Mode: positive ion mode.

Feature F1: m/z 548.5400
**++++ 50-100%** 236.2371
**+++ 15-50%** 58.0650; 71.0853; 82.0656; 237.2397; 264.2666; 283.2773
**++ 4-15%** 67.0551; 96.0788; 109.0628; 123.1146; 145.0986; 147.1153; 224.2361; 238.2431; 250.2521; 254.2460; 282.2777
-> Tentatively the lipid Cer 36:1;O2 (C36H71NO3, [M+H-H2O]+). Confidence 0.58. Retention time: 13.0 min.
Peaks: 58.0650 = C3H8N+; 67.0551 = C5H7+; 71.0853 = C5H11+; 82.0656 = C5H8N+; 224.2361 = C15H30N+; 236.2371 = C16H30N+; 250.2521 = C17H32N+; 282.2777 = C18H36NO+

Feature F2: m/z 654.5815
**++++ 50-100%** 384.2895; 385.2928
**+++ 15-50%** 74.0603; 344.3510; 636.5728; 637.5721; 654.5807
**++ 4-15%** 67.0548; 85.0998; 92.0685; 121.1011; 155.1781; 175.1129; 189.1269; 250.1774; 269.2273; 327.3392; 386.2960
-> Tentative composition C43H76NO3+. Confidence 0.60. Retention time: 13.3 min.
Peaks: 67.0548 = C5H7+; 74.0603 = C3H8NO+; 121.1011 = C9H13+; 189.1269 = C13H17O+; 269.2273 = C20H29+; 344.3510 = C21H46NO2+; 384.2895 = C25H38NO2+; 636.5728 = C43H74NO2+ (H2O lost); 654.5807 = precursor

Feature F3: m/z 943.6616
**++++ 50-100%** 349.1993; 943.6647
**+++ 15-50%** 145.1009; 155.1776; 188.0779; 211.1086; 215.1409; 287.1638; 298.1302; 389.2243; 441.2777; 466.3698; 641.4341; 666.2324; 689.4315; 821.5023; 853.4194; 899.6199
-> Fragments with one fitting formula: 145.1009 C11H13+. Retention time: 13.4 min.

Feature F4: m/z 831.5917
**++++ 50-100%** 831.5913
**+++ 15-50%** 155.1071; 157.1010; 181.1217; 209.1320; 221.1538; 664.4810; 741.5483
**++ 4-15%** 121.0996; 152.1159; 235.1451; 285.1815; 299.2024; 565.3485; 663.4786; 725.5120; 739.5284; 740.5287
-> Neutral losses: C3H9NO2 to 740.5287. Fragments with one fitting formula: 157.1010 C12H13+, 155.1071 C9H15O2+. Retention time: 13.5 min.

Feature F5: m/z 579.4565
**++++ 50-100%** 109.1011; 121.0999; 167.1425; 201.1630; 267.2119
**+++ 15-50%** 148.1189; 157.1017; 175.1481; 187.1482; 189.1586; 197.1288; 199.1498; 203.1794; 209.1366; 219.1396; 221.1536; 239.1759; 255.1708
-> Fragments with one fitting formula: 157.1017 C12H13+, 109.1011 C8H13+. Retention time: 13.6 min.

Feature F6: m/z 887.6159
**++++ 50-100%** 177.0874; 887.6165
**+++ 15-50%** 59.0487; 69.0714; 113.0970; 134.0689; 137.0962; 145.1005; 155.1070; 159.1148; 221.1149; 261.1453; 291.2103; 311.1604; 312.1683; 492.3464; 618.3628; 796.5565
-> Fragments with one fitting formula: 155.1070 C9H15O2+, 145.1005 C11H13+, 137.0962 C9H13O+, 59.0487 C3H7O+. Retention time: 13.6 min.

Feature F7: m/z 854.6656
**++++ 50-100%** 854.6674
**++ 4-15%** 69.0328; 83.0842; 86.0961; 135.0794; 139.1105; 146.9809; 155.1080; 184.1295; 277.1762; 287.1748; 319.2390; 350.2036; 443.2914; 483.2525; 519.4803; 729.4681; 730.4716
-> Fragments with one fitting formula: 86.0961 C5H12N+. Commonly read as 86.0961 (leucine or isoleucine immonium), though other structures fit. Retention time: 13.7 min.

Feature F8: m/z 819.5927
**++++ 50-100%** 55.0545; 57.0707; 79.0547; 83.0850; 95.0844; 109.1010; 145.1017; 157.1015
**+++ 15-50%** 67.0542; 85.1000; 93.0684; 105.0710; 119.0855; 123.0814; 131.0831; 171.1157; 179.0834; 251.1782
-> Fragments with one fitting formula: 157.1015 C12H13+, 145.1017 C11H13+, 119.0855 C9H11+, 109.1010 C8H13+, 83.0850 C6H11+, 79.0547 C6H7+, 67.0542 C5H7+, 57.0707 C4H9+, 55.0545 C4H7+. Retention time: 13.8 min.

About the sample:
Species: Tunicata
Mass spectrometer: 6545 Q-TOF LC/MS
Study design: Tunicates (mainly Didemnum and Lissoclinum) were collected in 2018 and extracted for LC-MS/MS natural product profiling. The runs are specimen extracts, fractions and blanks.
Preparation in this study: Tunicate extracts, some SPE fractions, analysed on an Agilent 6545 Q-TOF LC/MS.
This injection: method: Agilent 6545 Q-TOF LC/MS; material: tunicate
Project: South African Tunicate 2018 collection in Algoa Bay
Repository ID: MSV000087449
